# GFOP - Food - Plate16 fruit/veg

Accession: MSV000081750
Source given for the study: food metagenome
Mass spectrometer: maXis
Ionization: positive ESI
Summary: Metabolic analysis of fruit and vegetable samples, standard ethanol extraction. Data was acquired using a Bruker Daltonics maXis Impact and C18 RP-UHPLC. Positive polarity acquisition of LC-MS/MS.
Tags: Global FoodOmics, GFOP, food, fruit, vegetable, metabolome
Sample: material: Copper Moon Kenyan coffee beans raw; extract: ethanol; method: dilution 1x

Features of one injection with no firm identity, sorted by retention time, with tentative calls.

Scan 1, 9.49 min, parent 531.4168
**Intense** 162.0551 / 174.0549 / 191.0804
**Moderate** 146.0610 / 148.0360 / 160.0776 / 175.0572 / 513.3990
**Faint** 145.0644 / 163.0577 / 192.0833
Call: C32H55N2O4+; most likely C32H54N2O4 as [M+H]+. No structure assigned. Class: Indoles and derivatives.
Structure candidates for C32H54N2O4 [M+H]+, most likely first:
- 0.14 CCCCCCCCCCCCCCCCCCCCCC(=O)NCCC1(O)C(=O)Nc2ccc(O)cc21 (in silico)
- 0.86 not listed
Peak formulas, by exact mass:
- 162.0551 = C9H8NO2+
- 174.0549 = C10H8NO2+
- 191.0804 = C10H11N2O2+

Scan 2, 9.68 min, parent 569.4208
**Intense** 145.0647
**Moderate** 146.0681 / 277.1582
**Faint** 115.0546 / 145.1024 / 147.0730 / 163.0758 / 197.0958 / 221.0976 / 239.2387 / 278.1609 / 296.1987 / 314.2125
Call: Best ion formula, uncertain: C36H57O5+.
Peak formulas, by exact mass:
- 145.0647 = C10H9O+
- 277.1582 = C20H21O+

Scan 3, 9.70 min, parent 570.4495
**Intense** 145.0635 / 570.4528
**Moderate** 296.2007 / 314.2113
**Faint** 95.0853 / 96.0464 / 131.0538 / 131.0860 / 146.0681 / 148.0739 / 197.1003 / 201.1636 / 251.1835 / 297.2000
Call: By mass alone: 131.0860 C10H11+, 95.0853 C7H11+. No confident formula. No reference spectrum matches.

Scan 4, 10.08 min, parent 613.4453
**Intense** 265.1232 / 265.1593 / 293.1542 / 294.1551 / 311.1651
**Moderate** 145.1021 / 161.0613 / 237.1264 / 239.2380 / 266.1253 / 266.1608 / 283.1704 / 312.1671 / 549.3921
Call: C38H61O6+; most likely C38H60O6 as [M+H]+. No structure assigned.
Peak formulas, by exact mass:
- 237.1264 = C17H17O+
- 265.1593 = C19H21O+
- 293.1542 = C20H21O2+
- 311.1651 = C20H23O3+
- 549.3921 = C36H53O4+

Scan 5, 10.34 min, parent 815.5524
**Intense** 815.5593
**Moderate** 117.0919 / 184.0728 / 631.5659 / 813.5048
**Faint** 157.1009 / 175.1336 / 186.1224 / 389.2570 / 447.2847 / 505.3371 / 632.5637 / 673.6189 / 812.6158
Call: By mass alone: 157.1009 C12H13+. No confident formula. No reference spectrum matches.

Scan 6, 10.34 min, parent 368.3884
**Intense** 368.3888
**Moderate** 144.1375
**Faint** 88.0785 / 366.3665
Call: C24H50NO+; most likely C24H49NO as [M+H]+. No structure assigned.
Structure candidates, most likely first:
- 0.11 N-hexadecyloctanamide, CCCCCCCCCCCCCCCCNC(=O)CCCCCCC as [M+H]+
- 0.04 cethexonium, CCCCCCCCCCCCCCCC[N+](C)(C)C1CCCCC1O as [M]+
- 0.85 not listed
Peak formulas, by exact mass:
- 144.1375 = C8H18NO+
- 368.3888 = C24H50NO+ (precursor)

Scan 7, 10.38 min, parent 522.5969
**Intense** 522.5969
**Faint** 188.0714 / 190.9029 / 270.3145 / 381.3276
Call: The ion is C36H76N+.

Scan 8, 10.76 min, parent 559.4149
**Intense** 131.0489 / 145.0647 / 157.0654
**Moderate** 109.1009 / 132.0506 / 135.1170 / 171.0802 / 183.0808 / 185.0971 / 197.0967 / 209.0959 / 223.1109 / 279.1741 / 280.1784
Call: By mass alone: 135.1170 C10H15+, 109.1009 C8H13+. No confident formula. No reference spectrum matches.

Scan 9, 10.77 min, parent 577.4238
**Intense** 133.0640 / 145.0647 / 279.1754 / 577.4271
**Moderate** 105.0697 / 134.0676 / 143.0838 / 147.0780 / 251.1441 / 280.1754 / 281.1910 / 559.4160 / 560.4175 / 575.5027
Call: By mass alone: 105.0697 C8H9+. No confident formula. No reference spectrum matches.

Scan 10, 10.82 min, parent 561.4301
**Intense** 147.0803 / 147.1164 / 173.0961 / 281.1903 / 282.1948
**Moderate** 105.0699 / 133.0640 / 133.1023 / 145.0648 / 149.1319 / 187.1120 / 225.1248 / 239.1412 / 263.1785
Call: By mass alone: 149.1319 C11H17+, 147.1164 C11H15+, 105.0699 C8H9+. No confident formula. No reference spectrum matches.

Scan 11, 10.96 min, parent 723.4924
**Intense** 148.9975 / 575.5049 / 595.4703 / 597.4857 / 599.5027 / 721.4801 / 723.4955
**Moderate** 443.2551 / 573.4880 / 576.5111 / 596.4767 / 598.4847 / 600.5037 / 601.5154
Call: Best ion formula, uncertain: C39H73NaO8P+. Another ion of the same compound would help confirm this.
Peak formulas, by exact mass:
- 148.9975 = C2H7NaO4P+
- 443.2551 = C23H40O6P+
- 573.4880 = C37H65O4+
- 575.5049 = C37H67O4+
- 599.5027 = C37H68NaO4+
- 601.5154 = C37H70NaO4+
- 723.4955 = C39H73NaO8P+ (precursor)

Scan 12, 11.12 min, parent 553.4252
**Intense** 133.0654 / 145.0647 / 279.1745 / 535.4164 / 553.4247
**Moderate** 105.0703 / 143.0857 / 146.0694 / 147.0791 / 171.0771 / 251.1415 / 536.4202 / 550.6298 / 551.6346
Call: Best ion formula, uncertain: C36H57O4+.
Peak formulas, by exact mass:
- 105.0703 = C8H9+
- 133.0654 = C9H9O+
- 143.0857 = C11H11+
- 145.0647 = C10H9O+
- 251.1415 = C18H19O+
- 279.1745 = C20H23O+
- 553.4247 = C36H57O4+ (precursor)

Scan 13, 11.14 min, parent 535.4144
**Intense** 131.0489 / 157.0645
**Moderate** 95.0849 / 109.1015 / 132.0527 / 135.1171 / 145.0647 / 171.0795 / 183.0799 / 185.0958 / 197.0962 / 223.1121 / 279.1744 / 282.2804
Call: Best ion formula, uncertain: C36H55O3+. Another ion of the same compound would help confirm this.
Peak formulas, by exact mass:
- 95.0849 = C7H11+
- 109.1015 = C8H13+
- 131.0489 = C9H7O+
- 135.1171 = C10H15+
- 145.0647 = C10H9O+
- 157.0645 = C11H9O+
- 171.0795 = C12H11O+
- 183.0799 = C13H11O+
- 185.0958 = C13H13O+
- 197.0962 = C14H13O+
- 223.1121 = C16H15O+
- 279.1744 = C20H23O+

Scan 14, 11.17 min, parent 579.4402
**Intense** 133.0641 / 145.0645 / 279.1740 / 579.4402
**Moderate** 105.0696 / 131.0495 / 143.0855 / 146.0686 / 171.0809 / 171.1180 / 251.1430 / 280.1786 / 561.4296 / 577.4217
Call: Best ion formula, uncertain: C38H59O4+.
Peak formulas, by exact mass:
- 105.0696 = C8H9+
- 131.0495 = C9H7O+
- 133.0641 = C9H9O+
- 143.0855 = C11H11+
- 145.0645 = C10H9O+
- 171.0809 = C12H11O+
- 251.1430 = C18H19O+
- 279.1740 = C20H23O+
- 561.4296 = C38H57O3+
- 579.4402 = C38H59O4+ (precursor)

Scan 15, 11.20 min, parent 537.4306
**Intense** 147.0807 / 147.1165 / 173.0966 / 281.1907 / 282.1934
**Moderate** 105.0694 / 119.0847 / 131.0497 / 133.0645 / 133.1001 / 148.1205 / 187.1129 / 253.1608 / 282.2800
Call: By mass alone: 147.1165 C11H15+, 119.0847 C9H11+, 105.0694 C8H9+. No confident formula. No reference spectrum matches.

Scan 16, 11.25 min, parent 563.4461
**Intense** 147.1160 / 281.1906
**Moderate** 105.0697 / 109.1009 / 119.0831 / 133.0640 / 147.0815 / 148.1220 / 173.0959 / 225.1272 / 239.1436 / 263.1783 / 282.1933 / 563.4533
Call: By mass alone: 147.1160 C11H15+, 109.1009 C8H13+, 105.0697 C8H9+. No confident formula. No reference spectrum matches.

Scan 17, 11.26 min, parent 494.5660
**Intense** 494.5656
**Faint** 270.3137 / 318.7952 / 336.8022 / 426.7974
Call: Best ion formula, uncertain: C34H72N+.

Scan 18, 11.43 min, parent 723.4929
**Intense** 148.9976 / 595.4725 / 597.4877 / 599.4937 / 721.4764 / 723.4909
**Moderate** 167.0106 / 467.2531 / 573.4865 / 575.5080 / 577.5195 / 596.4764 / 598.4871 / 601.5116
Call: Best ion formula, uncertain: C41H72O8P+. This scan alone may not settle the call.

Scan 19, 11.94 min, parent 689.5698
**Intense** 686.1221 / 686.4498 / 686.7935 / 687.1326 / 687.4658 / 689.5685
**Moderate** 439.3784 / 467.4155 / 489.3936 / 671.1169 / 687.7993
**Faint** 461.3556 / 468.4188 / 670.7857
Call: Best ion formula, uncertain: C41H78NaO6+. Much of the strong signal is not assigned to this ion.
